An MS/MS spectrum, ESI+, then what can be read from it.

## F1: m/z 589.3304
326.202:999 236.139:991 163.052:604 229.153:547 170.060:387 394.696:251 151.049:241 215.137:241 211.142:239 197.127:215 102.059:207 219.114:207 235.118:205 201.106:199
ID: Ion formula probably C29H45N6O7+. A better scan would help confirm this. It comes off at 4.5 min.
Annotated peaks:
- 163.052: C8H7N2O2+
- 170.060: C11H8NO+
- 197.127: C10H17N2O2+
- 219.114: C12H15N2O2+
- 229.153: C11H21N2O3+
- 236.139: C12H18N3O2+
- 326.202: C11H28N5O6+

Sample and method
Source given for the study: environmental samples
Instrument: maXis
Preparation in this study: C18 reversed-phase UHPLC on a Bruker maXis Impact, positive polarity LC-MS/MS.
This injection: setting: cave; material: bacterial isolate
Study: Cave Bacteria Metabolic Profiling
MassIVE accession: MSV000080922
